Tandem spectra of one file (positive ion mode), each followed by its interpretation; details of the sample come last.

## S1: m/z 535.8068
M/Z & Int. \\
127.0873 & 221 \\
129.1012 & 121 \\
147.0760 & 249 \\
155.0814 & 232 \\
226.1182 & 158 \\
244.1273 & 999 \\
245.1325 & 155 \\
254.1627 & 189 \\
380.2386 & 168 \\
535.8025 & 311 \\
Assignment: Small ions: 147.0760 C5H11N2O3+, 127.0873 C6H11N2O+. tR 2.7 min.

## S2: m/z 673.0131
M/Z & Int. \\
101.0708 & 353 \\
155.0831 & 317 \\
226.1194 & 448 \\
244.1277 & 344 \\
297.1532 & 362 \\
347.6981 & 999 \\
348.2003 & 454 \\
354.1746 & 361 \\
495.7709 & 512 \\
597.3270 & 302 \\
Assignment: Small ions: 101.0708 C4H9N2O+. tR 2.9 min.

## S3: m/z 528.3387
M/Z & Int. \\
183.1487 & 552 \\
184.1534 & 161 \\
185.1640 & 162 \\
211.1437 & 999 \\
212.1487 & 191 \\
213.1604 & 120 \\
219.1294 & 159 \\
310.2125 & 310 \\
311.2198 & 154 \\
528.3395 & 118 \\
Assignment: Tentative composition C25H46N5O7+. tR 3.4 min.

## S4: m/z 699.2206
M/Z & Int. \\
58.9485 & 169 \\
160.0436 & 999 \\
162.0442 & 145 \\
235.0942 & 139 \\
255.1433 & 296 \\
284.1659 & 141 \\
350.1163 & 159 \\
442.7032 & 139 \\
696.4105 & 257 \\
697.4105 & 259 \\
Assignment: Tentative composition C32H39N6O8S2+. Another ion of the same compound would help confirm this. tR 3.6 min.

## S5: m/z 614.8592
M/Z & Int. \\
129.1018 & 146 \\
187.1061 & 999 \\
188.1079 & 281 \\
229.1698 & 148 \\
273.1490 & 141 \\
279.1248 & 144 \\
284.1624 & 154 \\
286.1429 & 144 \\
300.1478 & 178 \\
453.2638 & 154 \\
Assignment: Unknown. tR 3.7 min.

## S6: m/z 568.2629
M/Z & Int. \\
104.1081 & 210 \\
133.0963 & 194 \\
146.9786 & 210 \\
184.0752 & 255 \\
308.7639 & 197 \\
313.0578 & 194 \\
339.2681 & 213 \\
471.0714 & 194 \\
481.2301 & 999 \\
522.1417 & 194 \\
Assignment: Small ions: 133.0963 C5H13N2O2+. tR 6.7 min.

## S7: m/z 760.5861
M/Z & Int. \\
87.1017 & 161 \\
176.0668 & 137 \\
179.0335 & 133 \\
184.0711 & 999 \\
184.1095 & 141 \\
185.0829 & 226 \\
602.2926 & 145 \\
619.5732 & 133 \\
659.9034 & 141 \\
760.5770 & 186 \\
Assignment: Tentative composition C42H83NO8P+. tR 7.6 min.

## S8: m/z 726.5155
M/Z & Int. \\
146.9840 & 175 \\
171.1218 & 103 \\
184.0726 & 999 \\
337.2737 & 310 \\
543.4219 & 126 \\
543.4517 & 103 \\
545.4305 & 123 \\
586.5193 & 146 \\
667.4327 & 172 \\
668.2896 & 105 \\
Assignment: Not annotated. tR 9.0 min.

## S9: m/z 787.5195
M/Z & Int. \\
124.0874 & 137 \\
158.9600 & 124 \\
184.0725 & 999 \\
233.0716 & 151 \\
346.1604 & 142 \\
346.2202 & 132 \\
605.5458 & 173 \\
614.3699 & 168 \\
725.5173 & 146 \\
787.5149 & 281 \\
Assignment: Not annotated. tR 10.3 min.

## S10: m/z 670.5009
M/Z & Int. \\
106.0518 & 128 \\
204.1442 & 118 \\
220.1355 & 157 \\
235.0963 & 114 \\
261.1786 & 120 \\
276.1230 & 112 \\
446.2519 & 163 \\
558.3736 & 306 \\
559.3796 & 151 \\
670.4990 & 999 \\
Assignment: No confident match or formula. tR 11.5 min.

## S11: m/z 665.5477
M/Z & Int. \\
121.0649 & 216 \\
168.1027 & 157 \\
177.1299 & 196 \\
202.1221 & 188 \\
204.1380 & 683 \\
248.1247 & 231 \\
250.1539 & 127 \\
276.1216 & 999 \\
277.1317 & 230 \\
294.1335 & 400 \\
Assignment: No annotation. tR 11.5 min.

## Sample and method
Source: Homo sapiens
Acquired on: maXis
Study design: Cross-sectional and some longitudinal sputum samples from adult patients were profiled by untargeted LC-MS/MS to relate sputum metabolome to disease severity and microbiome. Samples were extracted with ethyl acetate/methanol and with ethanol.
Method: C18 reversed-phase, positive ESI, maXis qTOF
Material: sputum
Study: Cross Sectional CF Sputum Samples
